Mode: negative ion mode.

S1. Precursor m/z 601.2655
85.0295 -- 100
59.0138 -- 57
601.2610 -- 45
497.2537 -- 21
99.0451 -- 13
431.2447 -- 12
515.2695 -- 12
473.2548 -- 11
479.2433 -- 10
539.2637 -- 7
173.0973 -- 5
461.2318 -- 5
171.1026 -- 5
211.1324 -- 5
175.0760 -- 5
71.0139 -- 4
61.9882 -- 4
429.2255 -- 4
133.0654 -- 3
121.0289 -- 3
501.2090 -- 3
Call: C32H41O11-; most likely C32H42O11 as [M-H]-. No structure assigned. Confidence 0.84. CE 27.5.
Peak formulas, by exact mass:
- 59.0138 = C2H3O2-
- 71.0139 = C3H3O2-
- 85.0295 = C4H5O2-
- 99.0451 = C5H7O2-
- 171.1026 = C9H15O3-
- 173.0973 = C12H13O-
- 175.0760 = C11H11O2-
- 431.2447 = C25H35O6-
- 473.2548 = C27H37O7-
- 601.2610 = C32H41O11- precursor

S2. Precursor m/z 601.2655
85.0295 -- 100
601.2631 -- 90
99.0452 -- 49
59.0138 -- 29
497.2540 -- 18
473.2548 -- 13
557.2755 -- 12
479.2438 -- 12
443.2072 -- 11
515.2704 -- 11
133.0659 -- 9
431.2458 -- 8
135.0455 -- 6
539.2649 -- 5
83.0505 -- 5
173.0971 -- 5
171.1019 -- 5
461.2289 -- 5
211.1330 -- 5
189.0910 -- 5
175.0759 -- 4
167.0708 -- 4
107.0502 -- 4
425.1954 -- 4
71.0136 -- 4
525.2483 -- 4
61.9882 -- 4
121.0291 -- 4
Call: Small ions: 133.0659 C9H9O-, 99.0452 C5H7O2-, 85.0295 C4H5O2-, 83.0505 C5H7O-, 59.0138 C2H3O2-. CE 27.5.

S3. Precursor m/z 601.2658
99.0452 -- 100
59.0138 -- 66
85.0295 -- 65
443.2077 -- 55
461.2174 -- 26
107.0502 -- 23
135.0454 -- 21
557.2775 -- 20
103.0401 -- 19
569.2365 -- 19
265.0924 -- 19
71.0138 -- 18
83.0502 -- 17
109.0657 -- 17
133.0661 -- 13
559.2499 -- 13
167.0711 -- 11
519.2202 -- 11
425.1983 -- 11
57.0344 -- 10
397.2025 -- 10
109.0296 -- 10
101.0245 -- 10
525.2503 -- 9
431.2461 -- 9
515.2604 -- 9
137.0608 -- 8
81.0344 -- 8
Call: Ion formula probably C32H41O11-. Confidence 0.86. CE 27.5.
Peak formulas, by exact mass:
- 57.0344 = C3H5O-
- 59.0138 = C2H3O2-
- 71.0138 = C3H3O2-
- 81.0344 = C5H5O-
- 83.0502 = C5H7O-
- 85.0295 = C4H5O2-
- 99.0452 = C5H7O2-
- 101.0245 = C4H5O3-
- 103.0401 = C4H7O3-
- 107.0502 = C7H7O-
- 109.0296 = C6H5O2-
- 109.0657 = C7H9O-
- 133.0661 = C9H9O-
- 135.0454 = C8H7O2-
- 137.0608 = C8H9O2-
- 167.0711 = C9H11O3-
- 397.2025 = C24H29O5-
- 425.1983 = C25H29O6-
- 431.2461 = C25H35O6-
- 443.2077 = C25H31O7-
- 525.2503 = C30H37O8- loss of C2H4O3
- 557.2775 = C31H41O9- loss of CO2

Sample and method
Species named by the depositors: Melia azedarach
MS platform: Q Exactive
Data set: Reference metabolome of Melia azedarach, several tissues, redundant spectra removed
